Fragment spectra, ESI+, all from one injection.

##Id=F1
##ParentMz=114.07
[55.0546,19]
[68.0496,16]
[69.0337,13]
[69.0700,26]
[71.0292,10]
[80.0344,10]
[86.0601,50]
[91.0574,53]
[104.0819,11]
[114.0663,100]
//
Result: Unknown. Elutes at 13.1 min.

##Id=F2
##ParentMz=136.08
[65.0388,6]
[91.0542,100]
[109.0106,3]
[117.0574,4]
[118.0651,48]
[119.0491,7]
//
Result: No annotation. Elutes at 13.1 min.

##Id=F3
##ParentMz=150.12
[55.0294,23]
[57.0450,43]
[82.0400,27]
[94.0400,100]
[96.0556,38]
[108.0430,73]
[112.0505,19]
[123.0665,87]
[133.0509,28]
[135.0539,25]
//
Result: Unknown. Elutes at 13.1 min.

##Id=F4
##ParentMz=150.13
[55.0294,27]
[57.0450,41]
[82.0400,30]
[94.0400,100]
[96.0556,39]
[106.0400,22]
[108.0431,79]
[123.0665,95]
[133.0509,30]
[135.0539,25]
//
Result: No confident match or formula. Elutes at 13.1 min.

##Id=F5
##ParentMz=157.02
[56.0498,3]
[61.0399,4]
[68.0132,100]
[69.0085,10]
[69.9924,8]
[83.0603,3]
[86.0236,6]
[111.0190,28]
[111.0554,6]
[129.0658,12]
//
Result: Low-mass fragments fit 86.0236 C3H4NO2+. Elutes at 13.1 min.

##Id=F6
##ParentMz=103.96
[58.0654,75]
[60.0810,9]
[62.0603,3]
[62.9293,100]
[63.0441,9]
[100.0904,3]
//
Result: No annotation. Elutes at 13.2 min.

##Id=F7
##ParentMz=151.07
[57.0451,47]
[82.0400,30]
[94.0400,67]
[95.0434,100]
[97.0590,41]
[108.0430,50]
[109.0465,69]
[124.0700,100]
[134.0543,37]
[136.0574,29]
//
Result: Low-mass fragments fit 82.0400 C3H4N3+, 57.0451 C2H5N2+. Elutes at 13.2 min.

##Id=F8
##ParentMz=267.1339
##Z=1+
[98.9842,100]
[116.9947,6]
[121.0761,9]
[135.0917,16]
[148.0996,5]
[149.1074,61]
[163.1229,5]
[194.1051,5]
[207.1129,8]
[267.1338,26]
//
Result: Low-mass fragments fit 163.1229 C10H15N2+, 149.1074 C9H13N2+, 135.0917 C8H11N2+, 121.0761 C7H9N2+. Elutes at 13.2 min.

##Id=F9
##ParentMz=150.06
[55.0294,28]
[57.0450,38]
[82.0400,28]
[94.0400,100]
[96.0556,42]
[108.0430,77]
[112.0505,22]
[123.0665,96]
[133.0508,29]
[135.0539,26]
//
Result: Unknown. Elutes at 13.2 min.

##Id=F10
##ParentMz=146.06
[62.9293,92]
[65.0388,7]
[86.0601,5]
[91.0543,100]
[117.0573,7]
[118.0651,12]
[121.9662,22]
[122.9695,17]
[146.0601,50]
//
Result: Low-mass fragments fit 118.0651 C8H8N+, 91.0543 C7H7+, 65.0388 C5H5+. Possible markers: 91.0543 (benzyl or tropylium). Elutes at 13.3 min.

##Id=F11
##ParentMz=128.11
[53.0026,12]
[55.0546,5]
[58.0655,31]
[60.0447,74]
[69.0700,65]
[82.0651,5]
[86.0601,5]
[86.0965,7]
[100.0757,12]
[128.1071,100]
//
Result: Unassigned. Elutes at 13.3 min.

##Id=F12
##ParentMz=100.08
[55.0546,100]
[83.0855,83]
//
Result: Unknown. Elutes at 13.3 min.

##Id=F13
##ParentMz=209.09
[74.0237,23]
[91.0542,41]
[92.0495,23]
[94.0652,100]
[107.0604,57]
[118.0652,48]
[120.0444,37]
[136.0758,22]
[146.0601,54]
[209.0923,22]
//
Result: Low-mass fragments fit 94.0652 C6H8N+, 74.0237 C2H4NO2+. Elutes at 13.3 min.

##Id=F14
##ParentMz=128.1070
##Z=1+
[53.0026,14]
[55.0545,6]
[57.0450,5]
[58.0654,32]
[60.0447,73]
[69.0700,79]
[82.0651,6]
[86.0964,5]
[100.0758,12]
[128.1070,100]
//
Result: Low-mass fragments fit 100.0758 C5H10NO+, 86.0964 C5H12N+, 82.0651 C5H8N+, 69.0700 C5H9+, 60.0447 C2H6NO+, 58.0654 C3H8N+, 57.0450 C2H5N2+, 55.0545 C4H7+. Elutes at 13.5 min.

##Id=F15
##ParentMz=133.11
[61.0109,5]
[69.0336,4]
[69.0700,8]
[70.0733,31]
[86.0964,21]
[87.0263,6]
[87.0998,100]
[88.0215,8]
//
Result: Low-mass fragments fit 86.0964 C5H12N+. Possible markers: 86.0964 (leucine or isoleucine immonium). Elutes at 13.5 min.

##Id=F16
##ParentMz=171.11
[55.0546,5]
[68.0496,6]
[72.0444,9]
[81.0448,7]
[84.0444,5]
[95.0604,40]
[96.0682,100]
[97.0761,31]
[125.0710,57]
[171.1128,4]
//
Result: Low-mass fragments fit 125.0710 C6H9N2O+, 97.0761 C5H9N2+, 95.0604 C5H7N2+. Elutes at 13.5 min.

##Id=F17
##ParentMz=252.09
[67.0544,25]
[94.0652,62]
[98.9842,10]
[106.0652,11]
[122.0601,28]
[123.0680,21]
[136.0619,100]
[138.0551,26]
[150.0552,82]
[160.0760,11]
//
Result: Low-mass fragments fit 136.0619 C5H6N5+, 122.0601 C7H8NO+, 106.0652 C7H8N+, 94.0652 C6H8N+, 67.0544 C5H7+. Possible markers: 136.0619 (protonated adenine). Elutes at 13.6 min.

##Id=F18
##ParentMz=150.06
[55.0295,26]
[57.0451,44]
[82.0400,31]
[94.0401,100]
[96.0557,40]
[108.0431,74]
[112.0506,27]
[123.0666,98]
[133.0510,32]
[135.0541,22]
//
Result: No annotation. Elutes at 13.6 min.

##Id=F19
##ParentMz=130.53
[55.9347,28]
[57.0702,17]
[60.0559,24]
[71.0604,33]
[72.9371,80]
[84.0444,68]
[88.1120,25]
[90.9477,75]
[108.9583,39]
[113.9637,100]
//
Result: Likely inorganic or metal-containing ion. Elutes at 13.7 min.

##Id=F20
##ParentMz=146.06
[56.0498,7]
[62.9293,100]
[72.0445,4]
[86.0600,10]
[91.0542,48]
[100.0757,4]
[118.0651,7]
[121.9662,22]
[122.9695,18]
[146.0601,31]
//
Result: Low-mass fragments fit 118.0651 C8H8N+, 91.0542 C7H7+. Possible markers: 91.0542 (benzyl or tropylium). Elutes at 13.7 min.

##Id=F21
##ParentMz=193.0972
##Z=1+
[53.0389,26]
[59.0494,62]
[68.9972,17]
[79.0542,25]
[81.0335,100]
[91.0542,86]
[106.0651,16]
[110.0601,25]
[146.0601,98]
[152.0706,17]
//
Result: Low-mass fragments fit 152.0706 C8H10NO2+, 110.0601 C6H8NO+, 106.0651 C7H8N+, 91.0542 C7H7+, 81.0335 C5H5O+, 79.0542 C6H7+, 59.0494 C3H7O+, 53.0389 C4H5+. Possible markers: 91.0542 (benzyl or tropylium). Elutes at 13.7 min.

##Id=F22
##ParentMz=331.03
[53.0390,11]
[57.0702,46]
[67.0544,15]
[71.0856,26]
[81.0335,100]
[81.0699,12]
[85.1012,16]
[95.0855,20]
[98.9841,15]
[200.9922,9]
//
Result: Low-mass fragments fit 95.0855 C7H11+, 85.1012 C6H13+, 81.0699 C6H9+, 81.0335 C5H5O+, 71.0856 C5H11+, 67.0544 C5H7+, 57.0702 C4H9+, 53.0390 C4H5+. Elutes at 13.7 min.

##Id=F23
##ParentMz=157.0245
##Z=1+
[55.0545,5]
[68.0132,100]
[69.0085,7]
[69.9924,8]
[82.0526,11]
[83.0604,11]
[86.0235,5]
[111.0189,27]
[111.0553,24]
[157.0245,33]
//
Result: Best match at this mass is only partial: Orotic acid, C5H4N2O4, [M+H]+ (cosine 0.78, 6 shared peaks). Low-mass fragments fit 111.0189 C4H3N2O2+, 86.0235 C3H4NO2+, 69.0085 C2HN2O+, 68.0132 C3H2NO+. Elutes at 13.7 min.

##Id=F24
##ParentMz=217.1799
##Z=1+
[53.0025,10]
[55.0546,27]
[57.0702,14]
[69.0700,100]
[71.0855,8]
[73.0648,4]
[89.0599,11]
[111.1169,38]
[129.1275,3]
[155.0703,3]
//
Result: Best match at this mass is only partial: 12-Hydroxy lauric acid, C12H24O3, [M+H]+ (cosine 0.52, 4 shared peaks). Low-mass fragments fit 111.1169 C8H15+, 89.0599 C4H9O2+, 71.0855 C5H11+, 69.0700 C5H9+, 57.0702 C4H9+, 55.0546 C4H7+. Elutes at 13.7 min.

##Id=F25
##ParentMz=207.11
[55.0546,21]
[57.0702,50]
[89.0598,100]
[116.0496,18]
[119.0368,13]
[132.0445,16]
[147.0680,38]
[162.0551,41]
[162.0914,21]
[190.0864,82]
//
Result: Low-mass fragments fit 89.0598 C4H9O2+, 57.0702 C4H9+, 55.0546 C4H7+. Possible markers: 89.0598 (polyethylene glycol unit). Elutes at 13.7 min.

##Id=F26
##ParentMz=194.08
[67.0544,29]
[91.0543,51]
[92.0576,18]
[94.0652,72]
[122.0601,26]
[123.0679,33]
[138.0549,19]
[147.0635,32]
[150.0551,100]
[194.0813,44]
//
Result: Low-mass fragments fit 138.0549 C7H8NO2+, 122.0601 C7H8NO+, 94.0652 C6H8N+, 91.0543 C7H7+, 67.0544 C5H7+. Possible markers: 91.0543 (benzyl or tropylium). Elutes at 13.7 min.

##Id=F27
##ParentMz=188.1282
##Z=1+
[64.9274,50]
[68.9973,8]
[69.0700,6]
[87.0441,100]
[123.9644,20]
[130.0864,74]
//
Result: Low-mass fragments fit 130.0864 C6H12NO2+, 87.0441 C4H7O2+, 69.0700 C5H9+. Elutes at 13.8 min.

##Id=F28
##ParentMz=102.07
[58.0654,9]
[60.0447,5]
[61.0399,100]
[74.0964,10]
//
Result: No annotation. Elutes at 13.9 min.

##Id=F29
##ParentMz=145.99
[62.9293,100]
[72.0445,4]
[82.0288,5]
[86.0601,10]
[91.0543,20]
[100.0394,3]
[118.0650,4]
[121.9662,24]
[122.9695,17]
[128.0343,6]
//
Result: Likely inorganic or metal-containing ion. Elutes at 13.9 min.

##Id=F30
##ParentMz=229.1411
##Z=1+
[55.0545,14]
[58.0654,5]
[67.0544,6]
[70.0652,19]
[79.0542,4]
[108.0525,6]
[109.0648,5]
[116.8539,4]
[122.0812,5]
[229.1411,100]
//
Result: Low-mass fragments fit 122.0812 C4H12NO3+, 70.0652 C4H8N+, 58.0654 C3H8N+. Possible markers: 70.0652 (proline immonium). Elutes at 13.9 min.

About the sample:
Mass spectrometer: Q Exactive
Method: MS/MS fragmentation, positive mode
Run type: standard
Material: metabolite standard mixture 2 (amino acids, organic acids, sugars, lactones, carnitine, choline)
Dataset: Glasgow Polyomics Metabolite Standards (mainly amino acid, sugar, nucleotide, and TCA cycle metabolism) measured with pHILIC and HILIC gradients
Keywords: Metabolite Standards, Reference Compounds, Amino acids, Sugars, TCA cycle intermediates, pHILIC
